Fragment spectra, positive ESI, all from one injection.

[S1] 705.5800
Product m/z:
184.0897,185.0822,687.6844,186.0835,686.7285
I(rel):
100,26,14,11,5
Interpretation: Ion formula probably C40H82O7P+. This scan alone may not settle the call. RT 1110 s.

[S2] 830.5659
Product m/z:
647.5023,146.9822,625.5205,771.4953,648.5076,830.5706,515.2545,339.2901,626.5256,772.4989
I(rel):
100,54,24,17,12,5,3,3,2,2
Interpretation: Likely formula C46H82NO8P ([M+Na]+, ion C46H82NNaO8P+). Class: Glycerophospholipids. RT 1132 s.
Annotated peaks: m/z 830.5706 C46H82NNaO8P+ precursor | m/z 771.4953 C43H73NaO8P+ (loss of C3H9N) | m/z 146.9822 C2H5NaO4P+

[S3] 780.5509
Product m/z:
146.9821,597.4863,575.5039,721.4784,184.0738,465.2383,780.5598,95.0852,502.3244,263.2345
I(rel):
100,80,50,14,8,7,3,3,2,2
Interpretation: Likely formula C42H80NO8P ([M+Na]+, ion C42H80NNaO8P+). Class: Glycerophospholipids. RT 1146 s.
Annotated peaks: m/z 780.5598 C42H80NNaO8P+ precursor | m/z 721.4784 C39H71NaO8P+ (loss of C3H9N) | m/z 465.2383 C23H39NaO6P+ | m/z 146.9821 C2H5NaO4P+

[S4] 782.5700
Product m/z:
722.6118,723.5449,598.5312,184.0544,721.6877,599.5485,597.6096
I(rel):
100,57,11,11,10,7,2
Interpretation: Ion formula probably C44H81NO8P+. This scan alone may not settle the call. Some main peaks are unassigned, so the spectrum may be mixed. RT 1149 s.

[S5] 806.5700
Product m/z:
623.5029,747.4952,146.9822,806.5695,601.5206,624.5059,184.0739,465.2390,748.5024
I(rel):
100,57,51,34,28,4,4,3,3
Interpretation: Ion formula probably C44H82NNaO8P+. RT 1149 s.
Annotated peaks: m/z 806.5695 C44H82NNaO8P+ precursor | m/z 747.4952 C41H73NaO8P+ (loss of C3H9N) | m/z 146.9822 C2H5NaO4P+

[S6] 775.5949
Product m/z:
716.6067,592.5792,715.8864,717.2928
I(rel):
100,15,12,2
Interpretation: Ion formula probably C42H84N2O8P+. This scan alone may not settle the call. RT 1170 s.

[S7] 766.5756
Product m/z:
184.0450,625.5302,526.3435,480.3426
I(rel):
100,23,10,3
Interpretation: Ion formula probably C44H81NO7P+. This scan alone may not settle the call. RT 1178 s.

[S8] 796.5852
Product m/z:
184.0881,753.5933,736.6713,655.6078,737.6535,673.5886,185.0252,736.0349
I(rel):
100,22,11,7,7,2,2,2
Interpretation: Ion formula probably C45H83NO8P+. RT 1192 s.

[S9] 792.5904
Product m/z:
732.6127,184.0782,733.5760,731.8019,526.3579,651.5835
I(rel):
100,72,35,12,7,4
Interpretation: Ion formula probably C46H83NO7P+. RT 1197 s.

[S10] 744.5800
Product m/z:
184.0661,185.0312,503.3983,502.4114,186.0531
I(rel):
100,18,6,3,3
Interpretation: Ion formula probably C42H81NO7P+. The selected precursor is its M+2 isotope peak. RT 1198 s.

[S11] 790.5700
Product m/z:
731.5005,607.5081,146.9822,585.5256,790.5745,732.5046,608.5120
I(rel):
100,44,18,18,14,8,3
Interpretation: Likely formula C44H82NO7P ([M+Na]+, ion C44H82NNaO7P+). RT 1199 s.
Annotated peaks: m/z 790.5745 C44H82NNaO7P+ precursor | m/z 731.5005 C41H73NaO7P+ (loss of C3H9N) | m/z 146.9822 C2H5NaO4P+

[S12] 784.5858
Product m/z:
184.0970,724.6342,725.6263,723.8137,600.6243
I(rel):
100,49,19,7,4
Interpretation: Likely formula C44H82NO8P ([M+H]+, ion C44H83NO8P+). This scan alone may not settle the call. RT 1215 s.
Annotated peaks: m/z 184.0970 C9H14NO3+

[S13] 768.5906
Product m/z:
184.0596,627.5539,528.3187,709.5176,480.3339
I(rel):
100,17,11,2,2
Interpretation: Ion formula probably C44H83NO7P+. RT 1230 s.

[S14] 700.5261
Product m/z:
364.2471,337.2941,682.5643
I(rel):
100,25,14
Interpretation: Likely the lipid PE 34:1 (C39H76NO8P, [M+H-H2O]+). This scan alone may not settle the call. RT 1231 s.
Annotated peaks: m/z 364.2471 C21H34NO4+

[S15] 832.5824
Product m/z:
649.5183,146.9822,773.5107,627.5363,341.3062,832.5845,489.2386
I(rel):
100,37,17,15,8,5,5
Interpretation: Tentatively the lipid PC 38:4 (C46H84NO8P, [M+Na]+). RT 1246 s.
Annotated peaks: m/z 832.5845 C46H84NNaO8P+ precursor | m/z 773.5107 C43H75NaO8P+ (loss of C3H9N) | m/z 489.2386 C25H39NaO6P+ | m/z 341.3062 C21H41O3+ | m/z 146.9822 C2H5NaO4P+

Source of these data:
Acquired on: LTQ Velos ETD
This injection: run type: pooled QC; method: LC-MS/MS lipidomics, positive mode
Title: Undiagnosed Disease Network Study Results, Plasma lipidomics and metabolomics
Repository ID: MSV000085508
